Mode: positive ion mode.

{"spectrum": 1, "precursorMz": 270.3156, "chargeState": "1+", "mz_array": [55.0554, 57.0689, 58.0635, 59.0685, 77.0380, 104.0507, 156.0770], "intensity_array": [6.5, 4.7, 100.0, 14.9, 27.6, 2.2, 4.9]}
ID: Likely formula C18H40N ([M]+, ion C18H40N+). Class: Organonitrogen compounds. It comes off at 146 s.
Possible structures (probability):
Dimethyldioctylammonium, CCCCCCCC[N+](C)(C)CCCCCCCC as [M]+, p=0.15
butyl-dodecyl-dimethylazanium, CCCCCCCCCCCC[N+](C)(C)CCCC as [M]+, p=0.06
N,N-dimethylhexadecan-1-amine, CCCCCCCCCCCCCCCCN(C)C as [M+H]+, p=0.06
something else, p=0.73
Annotated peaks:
m/z 55.0554 C4H7+
m/z 57.0689 C4H9+
m/z 58.0635 C3H8N+

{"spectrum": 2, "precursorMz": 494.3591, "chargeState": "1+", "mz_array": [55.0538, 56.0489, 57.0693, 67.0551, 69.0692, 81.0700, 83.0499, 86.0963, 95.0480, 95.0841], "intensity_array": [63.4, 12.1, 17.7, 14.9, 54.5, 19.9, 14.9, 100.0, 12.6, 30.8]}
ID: Formula candidates: C25H53NO6P+, score 0.41; C32H48NO3+, score 0.40. By mass alone: 86.0963 C5H12N+, 81.0700 C6H9+, 69.0692 C5H9+, 67.0551 C5H7+, 57.0693 C4H9+, 56.0489 C3H6N+, 55.0538 C4H7+. It comes off at 146 s.

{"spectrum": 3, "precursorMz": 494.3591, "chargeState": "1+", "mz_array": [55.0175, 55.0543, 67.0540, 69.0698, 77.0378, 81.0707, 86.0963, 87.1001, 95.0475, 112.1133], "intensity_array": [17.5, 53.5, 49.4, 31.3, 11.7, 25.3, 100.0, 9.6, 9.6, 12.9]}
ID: Formula candidates: C32H48NO3+, score 0.45; C25H53NO6P+, score 0.33. By mass alone: 112.1133 C7H14N+, 86.0963 C5H12N+, 81.0707 C6H9+, 69.0698 C5H9+, 55.0543 C4H7+, 55.0175 C3H3O+. It comes off at 147 s.

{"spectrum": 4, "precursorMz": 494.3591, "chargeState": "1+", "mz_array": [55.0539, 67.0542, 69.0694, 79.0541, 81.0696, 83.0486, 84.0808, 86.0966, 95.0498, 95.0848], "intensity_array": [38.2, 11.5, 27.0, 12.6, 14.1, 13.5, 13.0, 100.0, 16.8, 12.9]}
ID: Formula candidates: C25H53NO6P+, score 0.30; C32H48NO3+, score 0.26. By mass alone: 86.0966 C5H12N+, 84.0808 C5H10N+, 79.0541 C6H7+, 69.0694 C5H9+, 67.0542 C5H7+, 55.0539 C4H7+. It comes off at 147 s.

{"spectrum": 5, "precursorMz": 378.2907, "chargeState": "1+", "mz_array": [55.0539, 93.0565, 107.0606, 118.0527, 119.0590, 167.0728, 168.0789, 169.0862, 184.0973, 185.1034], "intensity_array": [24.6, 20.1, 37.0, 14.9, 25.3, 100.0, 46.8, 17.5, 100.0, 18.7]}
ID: By mass alone: 55.0539 C4H7+. It comes off at 147 s.

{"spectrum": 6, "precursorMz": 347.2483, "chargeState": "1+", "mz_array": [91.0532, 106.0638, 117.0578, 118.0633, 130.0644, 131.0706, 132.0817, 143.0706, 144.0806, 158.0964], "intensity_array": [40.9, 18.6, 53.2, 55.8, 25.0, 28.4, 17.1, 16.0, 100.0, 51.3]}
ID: Tentative composition C24H31N2+. It comes off at 148 s.
Possible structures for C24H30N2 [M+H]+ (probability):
CC1=CC(C)(C)Nc2ccc(C3(C)CC(C)(C)Nc4ccccc43)cc21, p=0.16
something else, p=0.84
Annotated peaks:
m/z 91.0532 C7H7+
m/z 106.0638 C7H8N+
m/z 118.0633 C8H8N+
m/z 130.0644 C9H8N+
m/z 132.0817 C9H10N+
m/z 144.0806 C10H10N+
m/z 158.0964 C11H12N+

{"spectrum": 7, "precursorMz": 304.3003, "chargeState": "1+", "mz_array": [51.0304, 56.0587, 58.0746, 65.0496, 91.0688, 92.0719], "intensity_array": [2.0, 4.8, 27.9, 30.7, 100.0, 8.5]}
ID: Ion formula C21H38N+; adduct and structure open. Much of the strong signal is not assigned to this ion. It comes off at 151 s.

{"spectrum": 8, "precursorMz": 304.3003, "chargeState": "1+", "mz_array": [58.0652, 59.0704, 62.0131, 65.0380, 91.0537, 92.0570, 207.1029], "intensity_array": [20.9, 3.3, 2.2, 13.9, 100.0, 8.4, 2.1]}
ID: [M]+ of C21H38N; probably Benzododecinium, CCCCCCCCCCCC[N+](C)(C)Cc1ccccc1 or a near isomer. It comes off at 152 s.
Possible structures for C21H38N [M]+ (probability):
Benzododecinium, CCCCCCCCCCCC[N+](C)(C)Cc1ccccc1, p=0.90
something else, p=0.10
Annotated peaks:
m/z 58.0652 C3H8N+
m/z 65.0380 C5H5+
m/z 91.0537 C7H7+

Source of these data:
Organism or sample type: Antarctic bacteria
Acquired on: Agilent QTOF
Medium: ISP2
Data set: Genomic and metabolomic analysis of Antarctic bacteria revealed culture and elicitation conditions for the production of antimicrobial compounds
